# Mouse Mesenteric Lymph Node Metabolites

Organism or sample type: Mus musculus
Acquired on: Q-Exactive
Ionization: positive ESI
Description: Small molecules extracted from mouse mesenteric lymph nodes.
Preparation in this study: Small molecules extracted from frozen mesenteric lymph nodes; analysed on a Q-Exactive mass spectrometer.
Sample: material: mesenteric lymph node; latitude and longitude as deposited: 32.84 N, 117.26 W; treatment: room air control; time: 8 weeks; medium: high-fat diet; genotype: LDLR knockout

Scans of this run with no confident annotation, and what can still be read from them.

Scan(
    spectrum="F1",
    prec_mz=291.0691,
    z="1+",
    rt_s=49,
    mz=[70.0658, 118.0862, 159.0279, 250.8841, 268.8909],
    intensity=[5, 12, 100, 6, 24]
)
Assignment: [M+Na]+ of C10H12N4O5; best candidate, uncertain: Inosine, O=c1nc[nH]c2c1ncn2C1OC(CO)C(O)C1O. (p = 0.69).
Annotated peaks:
  159.0279: C5H4N4NaO+ (C5H8O4 lost)
  70.0658: C4H8N+
Ranked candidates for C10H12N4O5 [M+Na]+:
  Inosine, O=c1nc[nH]c2c1ncn2C1OC(CO)C(O)C1O 0.69
  Allopurinol riboside, OCC1OC(n2ncc3c(O)ncnc32)C(O)C1O 0.04
  none of these 0.27

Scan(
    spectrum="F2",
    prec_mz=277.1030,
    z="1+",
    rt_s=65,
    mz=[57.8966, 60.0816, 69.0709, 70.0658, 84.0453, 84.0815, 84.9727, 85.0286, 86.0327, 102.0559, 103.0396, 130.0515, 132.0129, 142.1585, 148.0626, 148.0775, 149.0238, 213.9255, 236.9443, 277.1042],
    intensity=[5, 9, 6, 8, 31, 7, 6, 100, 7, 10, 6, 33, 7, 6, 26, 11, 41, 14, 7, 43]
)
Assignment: Likely .gamma.-Glutamyl-L-glutamic Acid, NC(CCC(=O)NC(CCC(=O)O)C(=O)O)C(=O)O (C10H16N2O7, [M+H]+). (p = 0.82).
Annotated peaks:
  277.1042: precursor
  149.0238: C8H5O3+ (C2H12N2O4 lost)
  148.0626: C8H8N2O+•
  130.0515: C8H6N2+•
  103.0396: C4H7O3+ (C6H10N2O4 lost)
  102.0559: C4H8NO2+ (C6H9NO5 lost)
  85.0286: C4H5O2+ (C6H12N2O5 lost)
  84.0815: C5H10N+ (C5H7NO7 lost)
  84.0453: C4H6NO+ (C6H11NO6 lost)
  70.0658: C4H8N+
  69.0709: C5H9+
  60.0816: C3H10N+
Ranked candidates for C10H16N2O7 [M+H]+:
  .gamma.-Glutamyl-L-glutamic Acid, NC(CCC(=O)NC(CCC(=O)O)C(=O)O)C(=O)O 0.82
  Glu-glu, NC(CCC(=O)O)C(=O)NC(CCC(=O)O)C(=O)O 0.11
  none of these 0.07

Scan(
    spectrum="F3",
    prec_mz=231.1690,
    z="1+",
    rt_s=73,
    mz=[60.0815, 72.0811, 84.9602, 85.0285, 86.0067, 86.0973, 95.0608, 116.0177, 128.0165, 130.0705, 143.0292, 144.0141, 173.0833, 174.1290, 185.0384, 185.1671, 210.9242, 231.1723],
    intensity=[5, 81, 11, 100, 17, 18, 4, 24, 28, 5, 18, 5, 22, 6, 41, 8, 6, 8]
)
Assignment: Best ion formula, uncertain: C11H23N2O3+. This scan alone may not settle the call. (p = 0.83).
Annotated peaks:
  231.1723: precursor
  95.0608: C5H7N2+ (C6H16O3 lost)
  86.0973: C5H12N+ (C6H11NO3 lost)
  85.0285: C4H5O2+ (C7H18N2O lost)
  72.0811: C4H10N+ (C7H13NO3 lost)
  60.0815: C3H10N+ (C8H13NO3 lost)
Ranked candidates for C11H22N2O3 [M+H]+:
  Valylleucine, CC(C)CC(NC(=O)C(N)C(C)C)C(=O)O 0.06
  ValylIsoleucine, CCC(C)C(NC(=O)C(N)C(C)C)C(=O)O 0.05
  none of these 0.89
